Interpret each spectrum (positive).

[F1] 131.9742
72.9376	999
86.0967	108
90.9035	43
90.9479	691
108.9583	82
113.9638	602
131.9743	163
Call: Likely inorganic or metal-containing ion. Estimated probability 0.80. RT = 125 s

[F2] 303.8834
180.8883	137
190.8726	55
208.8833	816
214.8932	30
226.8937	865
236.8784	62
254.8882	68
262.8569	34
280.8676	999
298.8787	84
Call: Likely inorganic or metal-containing ion. Estimated probability 0.80. RT = 141 s

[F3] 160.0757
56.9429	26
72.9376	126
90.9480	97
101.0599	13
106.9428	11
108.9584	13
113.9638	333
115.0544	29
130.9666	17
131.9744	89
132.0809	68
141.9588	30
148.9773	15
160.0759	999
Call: The ion is C10H10NO+. Another ion of the same compound would help confirm this. RT = 107 s

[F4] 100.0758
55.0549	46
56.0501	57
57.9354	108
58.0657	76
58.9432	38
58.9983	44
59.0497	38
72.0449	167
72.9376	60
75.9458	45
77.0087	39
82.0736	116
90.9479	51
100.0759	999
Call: Ion formula probably C5H10NO+. RT = 112 s

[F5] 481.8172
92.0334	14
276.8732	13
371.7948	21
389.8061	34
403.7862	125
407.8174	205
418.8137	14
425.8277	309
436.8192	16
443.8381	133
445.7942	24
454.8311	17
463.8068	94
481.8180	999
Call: Likely inorganic or metal-containing ion. Estimated probability 0.80. RT = 139 s

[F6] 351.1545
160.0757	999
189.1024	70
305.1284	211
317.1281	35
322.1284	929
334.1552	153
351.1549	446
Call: Ion formula probably C17H23N2O6+. Estimated probability 0.75. RT = 114 s.
Peak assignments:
- 351.1549 C17H23N2O6+ precursor
- 322.1284 C16H20NO6+
- 189.1024 C11H13N2O+
- 160.0757 C10H10NO+

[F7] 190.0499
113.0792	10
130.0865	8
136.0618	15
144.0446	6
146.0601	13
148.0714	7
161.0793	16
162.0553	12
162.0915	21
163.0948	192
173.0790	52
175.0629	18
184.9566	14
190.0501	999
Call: Ion formula probably C10H8NO3+. This spectrum alone may not be enough to confirm it. RT = 132 s

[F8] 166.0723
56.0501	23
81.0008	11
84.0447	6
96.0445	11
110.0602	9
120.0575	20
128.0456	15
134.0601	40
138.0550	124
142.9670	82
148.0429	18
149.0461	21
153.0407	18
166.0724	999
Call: Ion formula probably C6H8N5O+. This spectrum alone may not be enough to confirm it. RT = 129 s

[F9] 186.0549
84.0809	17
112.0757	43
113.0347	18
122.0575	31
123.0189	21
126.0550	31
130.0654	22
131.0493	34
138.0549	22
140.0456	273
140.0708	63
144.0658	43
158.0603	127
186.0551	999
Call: Ion formula probably C11H8NO2+. RT = 118 s

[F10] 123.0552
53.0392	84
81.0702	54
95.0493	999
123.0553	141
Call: The ion is C6H7N2O+. RT = 106 s

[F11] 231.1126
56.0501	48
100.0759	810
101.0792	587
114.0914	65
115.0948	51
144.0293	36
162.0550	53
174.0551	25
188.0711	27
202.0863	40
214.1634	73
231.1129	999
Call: Ion C13H15N2O2+, likely [M+H]+ of C13H14N2O2; structure open. Estimated probability 0.78. RT = 108 s.
Peak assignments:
- 231.1129 C13H15N2O2+ precursor
- 202.0863 C12H12NO2+
- 162.0550 C9H8NO2+
- 100.0759 C5H10NO+
- 56.0501 C3H6N+

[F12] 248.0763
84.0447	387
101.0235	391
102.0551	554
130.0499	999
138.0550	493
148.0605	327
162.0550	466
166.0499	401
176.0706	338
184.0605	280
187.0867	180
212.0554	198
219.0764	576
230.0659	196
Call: [M+H]+ of C9H13NO7; best candidate, uncertain: N(2)-Succinylglutamate, O=C(O)CCC(=O)NC(CCC(=O)O)C(=O)O. Class: Carboxylic acids and derivatives. Estimated probability 0.60. RT = 134 s.
Peak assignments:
- 230.0659 C9H12NO6+
- 212.0554 C9H10NO5+
- 184.0605 C8H10NO4+
- 166.0499 C8H8NO3+
- 148.0605 C5H10NO4+
- 138.0550 C7H8NO2+
- 130.0499 C5H8NO3+
- 102.0551 C4H8NO2+
- 101.0235 C4H5O3+
- 84.0447 C4H6NO+
Possible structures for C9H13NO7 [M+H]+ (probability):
- N(2)-Succinylglutamate, O=C(O)CCC(=O)NC(CCC(=O)O)C(=O)O (60%)
- other (40%)

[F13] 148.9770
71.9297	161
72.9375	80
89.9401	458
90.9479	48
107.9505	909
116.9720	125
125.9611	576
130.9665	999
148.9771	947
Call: Likely inorganic or metal-containing ion. Estimated probability 0.80. RT = 119 s

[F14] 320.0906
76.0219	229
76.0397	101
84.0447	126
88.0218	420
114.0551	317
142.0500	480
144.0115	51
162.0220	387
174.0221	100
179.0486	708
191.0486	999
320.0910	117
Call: Ion C11H18N3O6S+, likely [M+H]+ of C11H17N3O6S; structure open. Class: Carboxylic acids and derivatives. Estimated probability 0.86. RT = 113 s.
Peak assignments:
- 320.0910 C11H18N3O6S+ precursor
- 191.0486 C6H11N2O3S+
- 179.0486 C5H11N2O3S+
- 174.0221 C6H8NO3S+
- 162.0220 C5H8NO3S+
- 144.0115 C5H6NO2S+
- 142.0500 C6H8NO3+
- 114.0551 C5H8NO2+
- 88.0218 C3H6NS+
- 84.0447 C4H6NO+
- 76.0397 C2H6NO2+
- 76.0219 C2H6NS+
Possible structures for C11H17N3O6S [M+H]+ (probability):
- NC(CSCN1C(=O)CCC1C(=O)O)C(=O)NCC(=O)O (19%)
- other (81%)

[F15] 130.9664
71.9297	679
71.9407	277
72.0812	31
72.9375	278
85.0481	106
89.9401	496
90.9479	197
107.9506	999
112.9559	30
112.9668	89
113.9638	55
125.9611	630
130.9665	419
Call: Likely inorganic or metal-containing ion. Estimated probability 0.80. RT = 124 s

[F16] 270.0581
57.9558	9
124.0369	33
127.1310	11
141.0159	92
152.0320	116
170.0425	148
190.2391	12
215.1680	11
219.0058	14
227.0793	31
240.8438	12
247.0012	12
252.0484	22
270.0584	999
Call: [M+Na]+ of C9H13NO7; best candidate, uncertain: N(2)-Succinylglutamate, O=C(O)CCC(=O)NC(CCC(=O)O)C(=O)O. Class: Carboxylic acids and derivatives. Estimated probability 0.66. RT = 135 s.
Peak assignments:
- 270.0584 C9H13NNaO7+ precursor
- 252.0484 C9H11NNaO6+
- 170.0425 C5H9NNaO4+
- 152.0320 C5H7NNaO3+
- 141.0159 C4H6NaO4+
- 124.0369 C4H7NNaO2+
Possible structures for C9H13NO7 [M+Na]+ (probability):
- N(2)-Succinylglutamate, O=C(O)CCC(=O)NC(CCC(=O)O)C(=O)O (66%)
- other (34%)

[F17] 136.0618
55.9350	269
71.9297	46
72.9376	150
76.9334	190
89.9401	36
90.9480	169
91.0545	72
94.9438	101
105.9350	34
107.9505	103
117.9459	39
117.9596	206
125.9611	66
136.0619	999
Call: Likely inorganic or metal-containing ion. Estimated probability 0.80. RT = 136 s

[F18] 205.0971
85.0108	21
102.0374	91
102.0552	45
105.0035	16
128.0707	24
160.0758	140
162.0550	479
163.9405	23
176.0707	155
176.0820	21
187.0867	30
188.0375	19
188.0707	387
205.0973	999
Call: Ion C11H13N2O2+, likely [M+H]+ of C11H12N2O2; structure open. Estimated probability 0.83. RT = 118 s.
Peak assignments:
- 205.0973 C11H13N2O2+ precursor
- 188.0707 C11H10NO2+
- 187.0867 C11H11N2O+
- 176.0707 C10H10NO2+
- 162.0550 C9H8NO2+
- 160.0758 C10H10NO+
- 128.0707 C6H10NO2+
- 102.0552 C4H8NO2+

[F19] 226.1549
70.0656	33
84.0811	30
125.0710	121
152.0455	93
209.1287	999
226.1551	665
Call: Ion C11H20N3O2+, likely [M+H]+ of C11H19N3O2; structure open. Class: Carboxylic acids and derivatives. Estimated probability 0.78. RT = 139 s.
Peak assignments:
- 226.1551 C11H20N3O2+ precursor
- 209.1287 C11H17N2O2+
- 125.0710 C6H9N2O+
Possible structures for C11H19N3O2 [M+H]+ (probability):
- NCCCCC1NC(=O)C2CCCN2C1=O (30%)
- other (70%)

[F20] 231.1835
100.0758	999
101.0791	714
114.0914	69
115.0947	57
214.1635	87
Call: Low-mass fragments fit 114.0914 C6H12NO+, 100.0758 C5H10NO+. No confident formula. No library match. RT = 114 s

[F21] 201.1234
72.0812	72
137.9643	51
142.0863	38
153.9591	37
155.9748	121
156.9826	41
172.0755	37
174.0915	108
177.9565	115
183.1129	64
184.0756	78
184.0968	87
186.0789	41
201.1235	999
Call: Mass differences fit NH3 to 184.0968, H2O to 183.1129, C5H7NO3 to 72.0812. Low-mass fragments fit 142.0863 C7H12NO2+, 72.0812 C4H10N+. No confident formula. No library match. RT = 135 s

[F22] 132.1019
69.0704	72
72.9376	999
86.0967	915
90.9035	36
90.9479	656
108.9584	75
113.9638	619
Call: The ion is C6H14NO2+. Some main peaks are unassigned, so the spectrum may be mixed. RT = 108 s

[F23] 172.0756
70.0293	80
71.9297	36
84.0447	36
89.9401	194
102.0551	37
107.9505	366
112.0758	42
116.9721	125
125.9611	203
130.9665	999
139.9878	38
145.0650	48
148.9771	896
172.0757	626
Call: The ion is C11H10NO+. Another ion of the same compound would help confirm this. Some main peaks are unassigned, so the spectrum may be mixed. RT = 120 s

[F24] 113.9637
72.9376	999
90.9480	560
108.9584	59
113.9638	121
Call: Reads as iron adduct ion (FeC2H4NO+). Estimated probability 0.97. RT = 117 s

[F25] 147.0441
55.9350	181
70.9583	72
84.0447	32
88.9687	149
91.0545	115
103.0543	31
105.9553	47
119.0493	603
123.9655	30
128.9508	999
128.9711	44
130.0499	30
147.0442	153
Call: The ion is C9H7O2+. Some main peaks are unassigned, so the spectrum may be mixed. RT = 112 s

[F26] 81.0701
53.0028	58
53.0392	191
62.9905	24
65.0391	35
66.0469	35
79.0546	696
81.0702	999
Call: The ion is C6H9+. RT = 119 s

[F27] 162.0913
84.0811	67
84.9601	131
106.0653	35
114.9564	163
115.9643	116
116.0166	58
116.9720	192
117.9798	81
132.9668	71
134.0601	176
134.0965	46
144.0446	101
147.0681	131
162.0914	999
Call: The ion is C10H12NO+. RT = 116 s

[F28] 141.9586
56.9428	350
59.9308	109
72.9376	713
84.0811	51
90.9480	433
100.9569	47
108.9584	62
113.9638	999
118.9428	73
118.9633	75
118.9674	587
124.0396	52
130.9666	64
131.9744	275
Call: Likely inorganic or metal-containing ion. Estimated probability 0.80. RT = 125 s

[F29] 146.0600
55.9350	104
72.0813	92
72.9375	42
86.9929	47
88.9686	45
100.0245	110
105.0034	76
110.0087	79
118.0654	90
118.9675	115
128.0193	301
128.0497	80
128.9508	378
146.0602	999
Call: Ion formula probably C9H8NO+. Some main peaks are unassigned, so the spectrum may be mixed. RT = 118 s

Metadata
Organism: Caenorhabditis elegans
Acquired on: Q Exactive HF
Preparation in this study: Lyophilized worm pellets or media extracted with methanol, dried, resuspended in methanol. Hypersil GOLD C18 UHPLC, water-acetonitrile with formic acid, Q Exactive HF, ESI positive, MS2 top10.
Method: positive mode, MS2 top10
Material: worm body (endo-metabolome)
Genotype: wild type
Strain: N2 (wild type)
Project: Serotonin biosynthesis and metabolism in C. elegans
MassIVE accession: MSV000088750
